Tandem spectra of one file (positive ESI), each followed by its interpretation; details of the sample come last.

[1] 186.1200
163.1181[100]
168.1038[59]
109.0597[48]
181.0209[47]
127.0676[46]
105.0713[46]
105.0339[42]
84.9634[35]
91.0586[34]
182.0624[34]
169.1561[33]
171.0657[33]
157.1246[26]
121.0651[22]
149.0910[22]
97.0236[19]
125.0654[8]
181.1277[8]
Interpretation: Ion formula probably C10H17O3+. What was isolated is the M+1 isotope of that ion. RT 216 s.

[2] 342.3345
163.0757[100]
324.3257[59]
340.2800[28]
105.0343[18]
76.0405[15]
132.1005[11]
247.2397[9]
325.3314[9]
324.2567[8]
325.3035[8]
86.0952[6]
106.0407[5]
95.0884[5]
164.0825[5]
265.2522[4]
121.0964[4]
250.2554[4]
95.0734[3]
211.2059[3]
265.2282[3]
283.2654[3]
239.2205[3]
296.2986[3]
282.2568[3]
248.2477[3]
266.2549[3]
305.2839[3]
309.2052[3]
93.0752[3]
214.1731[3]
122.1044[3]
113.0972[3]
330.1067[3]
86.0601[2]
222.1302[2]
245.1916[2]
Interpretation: Ion formula probably C21H44NO2+. RT 417 s.

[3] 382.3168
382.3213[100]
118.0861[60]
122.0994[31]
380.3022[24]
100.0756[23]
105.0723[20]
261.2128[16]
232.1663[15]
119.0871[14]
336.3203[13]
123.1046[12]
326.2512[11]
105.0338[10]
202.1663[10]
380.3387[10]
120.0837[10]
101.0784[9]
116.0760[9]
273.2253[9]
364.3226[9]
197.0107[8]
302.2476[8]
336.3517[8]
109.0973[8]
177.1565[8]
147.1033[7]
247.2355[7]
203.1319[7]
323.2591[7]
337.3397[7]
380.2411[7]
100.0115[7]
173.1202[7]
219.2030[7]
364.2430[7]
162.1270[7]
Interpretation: Small ions: 118.0861 C5H12NO2+. RT 451 s.

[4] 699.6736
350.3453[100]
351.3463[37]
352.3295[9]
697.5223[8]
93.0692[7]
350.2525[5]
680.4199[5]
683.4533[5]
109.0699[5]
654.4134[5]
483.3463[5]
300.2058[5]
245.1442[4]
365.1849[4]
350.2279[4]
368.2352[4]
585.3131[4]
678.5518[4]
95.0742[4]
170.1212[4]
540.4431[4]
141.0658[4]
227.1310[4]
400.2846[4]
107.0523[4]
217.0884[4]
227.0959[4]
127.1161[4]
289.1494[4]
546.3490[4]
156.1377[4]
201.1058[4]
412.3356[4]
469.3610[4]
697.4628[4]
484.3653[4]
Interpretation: Tentatively amylamine-C18:2, CCCCCC=CCC=CCCCCCCCC(=O)NCCCCC or a related isomer (C23H43NO, [2M+H]+). Another ion of the same compound would help confirm this. Estimated probability 0.52. RT 477 s.
Fragment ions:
  350.3453 C23H44NO+
  93.0692 C7H9+

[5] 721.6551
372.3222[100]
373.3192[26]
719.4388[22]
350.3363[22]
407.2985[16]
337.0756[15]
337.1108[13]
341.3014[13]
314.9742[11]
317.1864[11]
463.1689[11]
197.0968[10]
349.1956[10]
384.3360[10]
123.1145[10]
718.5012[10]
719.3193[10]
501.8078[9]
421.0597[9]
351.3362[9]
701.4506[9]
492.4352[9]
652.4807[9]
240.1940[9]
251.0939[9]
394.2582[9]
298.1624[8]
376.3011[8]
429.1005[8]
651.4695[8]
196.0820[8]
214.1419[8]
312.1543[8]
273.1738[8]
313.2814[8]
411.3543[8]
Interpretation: Tentatively amylamine-C18:2, CCCCCC=CCC=CCCCCCCCC(=O)NCCCCC or a related isomer (C23H43NO, [2M+Na]+). Another ion of the same compound would help confirm this. Estimated probability 0.61. RT 477 s.
Fragment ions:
  350.3363 C21H45NNaO+
  197.0968 C14H13O+

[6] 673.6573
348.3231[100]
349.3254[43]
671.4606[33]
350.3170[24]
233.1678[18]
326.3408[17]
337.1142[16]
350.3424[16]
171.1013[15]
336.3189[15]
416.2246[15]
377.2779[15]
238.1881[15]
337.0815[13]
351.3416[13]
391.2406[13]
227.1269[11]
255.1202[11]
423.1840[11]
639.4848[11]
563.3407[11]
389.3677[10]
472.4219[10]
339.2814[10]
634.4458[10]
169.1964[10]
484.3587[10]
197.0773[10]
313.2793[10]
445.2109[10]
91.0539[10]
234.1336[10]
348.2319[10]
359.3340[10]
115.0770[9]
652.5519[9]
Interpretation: Ion formula probably C42H86N2NaO2+. Another ion of the same compound would help confirm this. RT 494 s.

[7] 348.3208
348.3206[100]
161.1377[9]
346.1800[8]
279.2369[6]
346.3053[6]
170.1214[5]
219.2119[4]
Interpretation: Ion formula probably C21H43NNaO+. Another ion of the same compound would help confirm this. RT 495 s.

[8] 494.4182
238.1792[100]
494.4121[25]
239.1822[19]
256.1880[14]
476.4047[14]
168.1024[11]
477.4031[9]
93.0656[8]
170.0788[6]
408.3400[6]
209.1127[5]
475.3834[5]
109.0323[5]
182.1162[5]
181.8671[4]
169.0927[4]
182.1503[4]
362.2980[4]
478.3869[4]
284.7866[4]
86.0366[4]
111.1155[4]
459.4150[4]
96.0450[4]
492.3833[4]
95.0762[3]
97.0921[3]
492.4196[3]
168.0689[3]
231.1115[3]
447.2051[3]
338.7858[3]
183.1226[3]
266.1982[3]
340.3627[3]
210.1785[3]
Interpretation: Ion formula probably C30H56NO4+. Estimated probability 0.60. RT 536 s.
Fragment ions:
  256.1880 C14H26NO3+
  238.1792 C14H24NO2+
  182.1162 C10H16NO2+
  168.1024 C9H14NO2+

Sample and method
Sample origin: Homo sapiens
Acquired on: maXis
Study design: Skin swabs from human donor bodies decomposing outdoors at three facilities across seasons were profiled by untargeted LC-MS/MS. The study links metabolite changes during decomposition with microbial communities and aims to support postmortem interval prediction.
Extract: 80% methanol
Treatment: decomposition of donor body outdoors
Clinical group: deceased
Method: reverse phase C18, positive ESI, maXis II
Material: skin swab
Title: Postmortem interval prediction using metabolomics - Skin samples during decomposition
